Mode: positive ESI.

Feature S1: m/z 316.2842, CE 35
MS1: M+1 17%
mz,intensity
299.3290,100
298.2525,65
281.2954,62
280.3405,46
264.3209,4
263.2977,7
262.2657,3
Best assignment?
Ion formula probably C18H38NO3+. Some main peaks are unassigned, so the spectrum may be mixed. Retention 64.4 min.

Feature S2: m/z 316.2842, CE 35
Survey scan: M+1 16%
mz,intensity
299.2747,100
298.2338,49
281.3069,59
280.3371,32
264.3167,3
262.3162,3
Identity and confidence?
Ion formula probably C18H38NO3+. Some main peaks are unassigned, so the spectrum may be mixed. Retention 64.4 min.

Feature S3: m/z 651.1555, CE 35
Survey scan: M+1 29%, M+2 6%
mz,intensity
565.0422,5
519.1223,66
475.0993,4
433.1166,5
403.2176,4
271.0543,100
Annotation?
Ion formula probably C29H31O17+. This spectrum alone may not be enough to confirm it. Retention 64.3 min.

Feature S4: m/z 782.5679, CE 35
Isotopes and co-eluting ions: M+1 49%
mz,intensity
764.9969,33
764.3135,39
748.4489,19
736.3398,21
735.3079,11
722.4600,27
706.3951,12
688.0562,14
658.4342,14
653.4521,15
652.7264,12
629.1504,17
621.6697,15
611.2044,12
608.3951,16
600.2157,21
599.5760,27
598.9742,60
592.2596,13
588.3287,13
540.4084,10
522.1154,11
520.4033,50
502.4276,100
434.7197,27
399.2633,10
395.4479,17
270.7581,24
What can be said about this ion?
A weak lead: PC 36:4, C44H80NO8P, [M+H]+. Some main peaks are unassigned, so the spectrum may be mixed. Retention 65.2 min.

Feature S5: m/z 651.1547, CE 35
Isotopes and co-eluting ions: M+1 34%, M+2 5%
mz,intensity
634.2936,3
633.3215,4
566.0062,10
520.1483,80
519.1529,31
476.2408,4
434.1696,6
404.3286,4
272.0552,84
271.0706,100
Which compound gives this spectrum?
The ion is C29H31O17+. A better scan would help confirm this. Some main peaks are unassigned, so the spectrum may be mixed. Retention 64.6 min.

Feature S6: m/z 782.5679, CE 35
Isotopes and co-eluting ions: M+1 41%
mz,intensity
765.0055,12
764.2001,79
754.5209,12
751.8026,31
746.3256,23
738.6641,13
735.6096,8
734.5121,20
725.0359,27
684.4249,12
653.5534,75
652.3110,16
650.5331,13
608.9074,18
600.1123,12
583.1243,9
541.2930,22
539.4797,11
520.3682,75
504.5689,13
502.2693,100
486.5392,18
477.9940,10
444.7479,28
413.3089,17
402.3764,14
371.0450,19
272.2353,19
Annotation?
A weak lead: PC 36:4, C44H80NO8P, [M+H]+. Retention 64.6 min.

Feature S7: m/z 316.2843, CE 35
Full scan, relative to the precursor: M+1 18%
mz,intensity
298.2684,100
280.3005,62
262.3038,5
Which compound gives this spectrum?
Ion formula probably C18H38NO3+. Some main peaks are unassigned, so the spectrum may be mixed. Retention 64.4 min.

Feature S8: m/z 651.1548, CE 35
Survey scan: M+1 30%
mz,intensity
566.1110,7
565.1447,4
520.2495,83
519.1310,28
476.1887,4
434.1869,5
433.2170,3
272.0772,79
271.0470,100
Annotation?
The ion is C29H31O17+. A better scan would help confirm this. Some main peaks are unassigned, so the spectrum may be mixed. Retention 64.6 min.

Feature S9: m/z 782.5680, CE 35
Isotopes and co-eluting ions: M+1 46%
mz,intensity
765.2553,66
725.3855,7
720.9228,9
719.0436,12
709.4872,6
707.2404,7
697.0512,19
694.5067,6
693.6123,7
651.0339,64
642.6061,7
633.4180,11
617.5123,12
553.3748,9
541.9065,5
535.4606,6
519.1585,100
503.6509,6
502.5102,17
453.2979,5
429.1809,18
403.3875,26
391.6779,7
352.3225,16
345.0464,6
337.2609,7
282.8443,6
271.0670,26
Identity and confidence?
Ion formula probably C44H81NO8P+. A better scan would help confirm this. Some main peaks are unassigned, so the spectrum may be mixed. Retention 65.4 min.

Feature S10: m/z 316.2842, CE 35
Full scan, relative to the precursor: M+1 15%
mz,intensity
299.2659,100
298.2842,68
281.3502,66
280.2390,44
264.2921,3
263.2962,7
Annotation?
Ion formula probably C18H38NO3+. Some main peaks are unassigned, so the spectrum may be mixed. Retention 64.5 min.

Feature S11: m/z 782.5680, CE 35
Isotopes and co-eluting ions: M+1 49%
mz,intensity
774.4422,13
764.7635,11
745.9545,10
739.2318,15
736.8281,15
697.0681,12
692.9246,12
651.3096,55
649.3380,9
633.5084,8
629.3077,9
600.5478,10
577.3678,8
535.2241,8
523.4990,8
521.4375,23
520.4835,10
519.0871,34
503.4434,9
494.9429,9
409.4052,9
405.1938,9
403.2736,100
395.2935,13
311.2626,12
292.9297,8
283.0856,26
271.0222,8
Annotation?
Ion formula probably C44H81NO8P+. Retention 64.6 min.

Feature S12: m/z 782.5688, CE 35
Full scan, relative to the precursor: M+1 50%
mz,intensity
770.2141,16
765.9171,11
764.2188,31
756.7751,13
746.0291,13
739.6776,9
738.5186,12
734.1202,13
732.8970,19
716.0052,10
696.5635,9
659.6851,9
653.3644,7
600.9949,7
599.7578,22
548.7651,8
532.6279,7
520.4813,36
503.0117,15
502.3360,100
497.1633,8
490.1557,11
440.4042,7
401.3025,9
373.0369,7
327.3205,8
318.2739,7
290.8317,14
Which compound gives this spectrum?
Ion formula probably C44H81NO8P+. Some main peaks are unassigned, so the spectrum may be mixed. Retention 64.3 min.

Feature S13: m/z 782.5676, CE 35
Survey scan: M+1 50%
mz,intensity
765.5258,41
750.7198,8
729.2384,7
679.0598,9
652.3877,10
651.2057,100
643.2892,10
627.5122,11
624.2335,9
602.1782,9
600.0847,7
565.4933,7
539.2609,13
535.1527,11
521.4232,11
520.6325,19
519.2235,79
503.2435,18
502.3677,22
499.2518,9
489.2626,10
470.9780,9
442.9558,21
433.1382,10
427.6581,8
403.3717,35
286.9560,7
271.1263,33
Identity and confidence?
Ion formula probably C44H81NO8P+. A better scan would help confirm this. Some main peaks are unassigned, so the spectrum may be mixed. Retention 65.4 min.

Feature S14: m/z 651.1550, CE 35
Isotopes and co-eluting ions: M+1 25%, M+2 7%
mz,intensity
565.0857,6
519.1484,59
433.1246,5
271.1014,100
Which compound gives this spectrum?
The ion is C29H31O17+. A better scan would help confirm this. Retention 64.7 min.
Peaks:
271.1014: C9H19O9+
519.1484: C25H27O12+

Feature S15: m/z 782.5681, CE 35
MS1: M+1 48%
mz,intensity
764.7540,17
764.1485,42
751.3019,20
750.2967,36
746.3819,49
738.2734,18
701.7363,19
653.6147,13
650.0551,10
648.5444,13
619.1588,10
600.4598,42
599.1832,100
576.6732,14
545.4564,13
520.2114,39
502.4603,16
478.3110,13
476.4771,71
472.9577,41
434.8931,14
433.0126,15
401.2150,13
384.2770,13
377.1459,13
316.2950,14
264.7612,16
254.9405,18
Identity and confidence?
Ion formula probably C44H81NO8P+. Some main peaks are unassigned, so the spectrum may be mixed. Retention 64.7 min.

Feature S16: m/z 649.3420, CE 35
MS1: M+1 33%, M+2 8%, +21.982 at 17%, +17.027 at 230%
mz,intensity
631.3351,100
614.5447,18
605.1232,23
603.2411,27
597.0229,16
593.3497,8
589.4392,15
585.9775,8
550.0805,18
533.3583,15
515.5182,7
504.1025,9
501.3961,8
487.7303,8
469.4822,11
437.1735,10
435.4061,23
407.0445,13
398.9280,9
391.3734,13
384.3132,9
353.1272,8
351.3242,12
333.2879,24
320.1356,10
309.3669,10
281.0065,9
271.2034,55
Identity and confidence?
Ion formula probably C31H53O14+. Some main peaks are unassigned, so the spectrum may be mixed. Retention 65.4 min.

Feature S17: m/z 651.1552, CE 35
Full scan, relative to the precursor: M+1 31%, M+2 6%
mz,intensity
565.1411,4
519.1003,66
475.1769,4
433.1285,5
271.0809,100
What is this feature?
The ion is C29H31O17+. A better scan would help confirm this. Retention 64.6 min.
Peaks:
271.0809: C12H15O7+
433.1285: C25H21O7+
519.1003: C20H23O16+

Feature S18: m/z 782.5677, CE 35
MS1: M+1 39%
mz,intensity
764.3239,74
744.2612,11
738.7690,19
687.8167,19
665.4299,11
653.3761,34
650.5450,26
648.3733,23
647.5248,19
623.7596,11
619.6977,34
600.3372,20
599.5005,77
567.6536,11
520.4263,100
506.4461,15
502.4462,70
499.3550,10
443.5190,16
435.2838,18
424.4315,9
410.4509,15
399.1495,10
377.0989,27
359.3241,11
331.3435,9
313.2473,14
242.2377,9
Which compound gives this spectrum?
Ion formula probably C44H81NO8P+. A better scan would help confirm this. Retention 64.7 min.

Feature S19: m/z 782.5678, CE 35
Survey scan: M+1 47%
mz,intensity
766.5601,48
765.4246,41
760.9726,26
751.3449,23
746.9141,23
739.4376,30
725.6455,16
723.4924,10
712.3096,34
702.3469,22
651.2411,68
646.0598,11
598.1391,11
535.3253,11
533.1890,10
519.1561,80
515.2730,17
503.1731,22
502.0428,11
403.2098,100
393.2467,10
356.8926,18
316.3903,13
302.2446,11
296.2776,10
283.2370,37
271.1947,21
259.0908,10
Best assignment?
Ion formula probably C44H81NO8P+. A better scan would help confirm this. Some main peaks are unassigned, so the spectrum may be mixed. Retention 64.5 min.

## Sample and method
Listed for the study as a whole: Petroselinum crispum, blank sample
MS platform: LTQ-FT (Thermo Fisher Scientific)
Run details: treatment: greenhouse grown, 34S labeled; tissue: shoot; organism: Petroselinum crispum; cultivar: Paramount
Data set: LC-MS analysis of parsley
